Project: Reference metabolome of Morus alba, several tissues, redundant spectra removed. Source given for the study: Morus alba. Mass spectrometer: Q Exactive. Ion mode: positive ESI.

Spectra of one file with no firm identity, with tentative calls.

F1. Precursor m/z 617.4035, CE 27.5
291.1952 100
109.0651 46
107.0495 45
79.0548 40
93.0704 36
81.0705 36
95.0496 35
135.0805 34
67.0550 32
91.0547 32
Ion formula probably C36H57O8+.
Annotated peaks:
  291.1952 C18H27O3+
  135.0805 C9H11O+
  109.0651 C7H9O+
  107.0495 C7H7O+
  95.0496 C6H7O+
  93.0704 C7H9+
  91.0547 C7H7+
  81.0705 C6H9+
  79.0548 C6H7+
  67.0550 C5H7+

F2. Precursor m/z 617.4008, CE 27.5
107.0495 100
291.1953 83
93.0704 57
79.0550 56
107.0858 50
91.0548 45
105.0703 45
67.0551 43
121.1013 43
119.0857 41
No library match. Candidate ion formulas, none certain: C31H57N2O10+ (81% of fragment height). By mass alone: 121.1013 C9H13+, 119.0857 C9H11+, 107.0858 C8H11+, 107.0495 C7H7O+, 105.0703 C8H9+, 93.0704 C7H9+, 91.0548 C7H7+.

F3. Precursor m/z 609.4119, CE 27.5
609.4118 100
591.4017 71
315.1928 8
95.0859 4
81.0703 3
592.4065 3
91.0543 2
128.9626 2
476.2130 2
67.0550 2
Ion formula probably C36H58NaO6+.
Annotated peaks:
  609.4118 C36H58NaO6+ precursor
  591.4017 C36H56NaO5+ (loss of H2O)
  315.1928 C18H28NaO3+
  95.0859 C7H11+
  81.0703 C6H9+

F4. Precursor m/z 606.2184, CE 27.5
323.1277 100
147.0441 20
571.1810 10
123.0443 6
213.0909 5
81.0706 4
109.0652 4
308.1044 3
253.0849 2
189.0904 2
Ion C29H36NO13+, likely [M+NH4]+ of C29H32O13; structure open.
Annotated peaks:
  571.1810 C29H31O12+ (loss of H2O + NH3)
  323.1277 C20H19O4+
  213.0909 C14H13O2+
  147.0441 C9H7O2+
  123.0443 C7H7O2+
  81.0706 C6H9+

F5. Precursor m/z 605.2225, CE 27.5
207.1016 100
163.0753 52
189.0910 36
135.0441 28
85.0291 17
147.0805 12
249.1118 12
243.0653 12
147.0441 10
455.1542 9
Ion C30H37O13+, likely [M+H]+ of C30H36O13; structure open.
Annotated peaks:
  455.1542 C21H27O11+
  249.1118 C14H17O4+
  243.0653 C14H11O4+
  207.1016 C12H15O3+
  189.0910 C12H13O2+
  163.0753 C10H11O2+
  147.0805 C10H11O+
  147.0441 C9H7O2+
  135.0441 C8H7O2+
  85.0291 C4H5O2+

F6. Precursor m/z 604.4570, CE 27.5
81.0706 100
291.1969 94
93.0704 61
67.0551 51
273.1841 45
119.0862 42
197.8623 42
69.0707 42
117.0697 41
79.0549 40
Ion formula probably C36H62NO6+.
Annotated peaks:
  119.0862 C9H11+
  117.0697 C9H9+
  93.0704 C7H9+
  81.0706 C6H9+
  79.0549 C6H7+
  69.0707 C5H9+
  67.0551 C5H7+

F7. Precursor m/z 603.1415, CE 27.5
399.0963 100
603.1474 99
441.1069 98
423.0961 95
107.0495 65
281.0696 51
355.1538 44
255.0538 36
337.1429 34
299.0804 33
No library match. No confident formula. By mass alone: 107.0495 C7H7O+.

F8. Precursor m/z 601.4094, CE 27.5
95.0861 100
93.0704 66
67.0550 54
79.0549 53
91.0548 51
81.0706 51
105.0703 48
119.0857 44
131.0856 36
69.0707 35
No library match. No confident formula. By mass alone: 131.0856 C10H11+, 119.0857 C9H11+, 105.0703 C8H9+, 95.0861 C7H11+, 93.0704 C7H9+, 91.0548 C7H7+.

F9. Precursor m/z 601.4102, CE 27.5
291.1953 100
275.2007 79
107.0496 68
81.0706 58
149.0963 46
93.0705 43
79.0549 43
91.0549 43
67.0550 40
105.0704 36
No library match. Candidate ion formulas, none certain: C36H57O7+ (67% of fragment height). If right, neutral C36H56O7, [M+H]+. Assuming C36H57O7+: peaks explained: 291.1953 C18H27O3+, 275.2007 C18H27O2+, 149.0963 C10H13O+, 107.0496 C7H7O+, 105.0704 C8H9+, 93.0705 C7H9+, 91.0549 C7H7+, 81.0706 C6H9+, 79.0549 C6H7+, 67.0550 C5H7+.

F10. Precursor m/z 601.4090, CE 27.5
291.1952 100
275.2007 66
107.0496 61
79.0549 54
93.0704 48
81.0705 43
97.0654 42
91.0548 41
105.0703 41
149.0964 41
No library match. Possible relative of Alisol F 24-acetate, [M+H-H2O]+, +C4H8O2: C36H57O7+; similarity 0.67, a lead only. Candidate ion formulas, none certain: C36H57O7+ (75% of fragment height). If right, neutral C36H56O7, [M+H]+. Assuming C36H57O7+: fragment formulas: 291.1952 C18H27O3+, 275.2007 C18H27O2+, 149.0964 C10H13O+, 107.0496 C7H7O+, 105.0703 C8H9+, 97.0654 C6H9O+, 93.0704 C7H9+, 91.0548 C7H7+, 81.0705 C6H9+, 79.0549 C6H7+.

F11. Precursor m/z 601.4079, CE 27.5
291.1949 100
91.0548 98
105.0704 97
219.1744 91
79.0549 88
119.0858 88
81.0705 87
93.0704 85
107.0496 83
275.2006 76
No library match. No confident formula. By mass alone: 119.0858 C9H11+, 107.0496 C7H7O+, 105.0704 C8H9+, 93.0704 C7H9+, 91.0548 C7H7+, 81.0705 C6H9+.

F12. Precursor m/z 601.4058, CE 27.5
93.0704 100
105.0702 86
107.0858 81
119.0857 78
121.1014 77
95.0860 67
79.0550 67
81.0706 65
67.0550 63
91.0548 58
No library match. Candidate ion formulas, none certain: C31H57N2O9+ (76% of fragment height). By mass alone: 121.1014 C9H13+, 119.0857 C9H11+, 107.0858 C8H11+, 105.0702 C8H9+, 95.0860 C7H11+, 93.0704 C7H9+, 91.0548 C7H7+.

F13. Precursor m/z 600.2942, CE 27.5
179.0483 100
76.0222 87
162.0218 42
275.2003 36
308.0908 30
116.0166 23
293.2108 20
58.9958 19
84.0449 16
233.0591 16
Ion formula probably C28H46N3O9S+. Class: Carboxylic acids and derivatives.
Annotated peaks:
  308.0908 C10H18N3O6S+
  293.2108 C18H29O3+
  275.2003 C18H27O2+
  179.0483 C5H11N2O3S+
  162.0218 C5H8NO3S+
  116.0166 C4H6NOS+
  84.0449 C4H6NO+
  76.0222 C2H6NS+
  58.9958 C2H3S+

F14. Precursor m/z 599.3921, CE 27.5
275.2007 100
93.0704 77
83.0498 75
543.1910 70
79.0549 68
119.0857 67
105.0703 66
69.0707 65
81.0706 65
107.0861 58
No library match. No confident formula. By mass alone: 119.0857 C9H11+, 107.0861 C8H11+, 105.0703 C8H9+, 93.0704 C7H9+.

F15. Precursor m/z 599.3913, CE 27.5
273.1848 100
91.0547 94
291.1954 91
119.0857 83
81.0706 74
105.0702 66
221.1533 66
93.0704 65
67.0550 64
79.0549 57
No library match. Candidate ion formulas, none certain: C29H60O10P+ (84% of fragment height); C34H56NaO7+ (84% of fragment height). By mass alone: 119.0857 C9H11+, 105.0702 C8H9+, 93.0704 C7H9+, 91.0547 C7H7+.
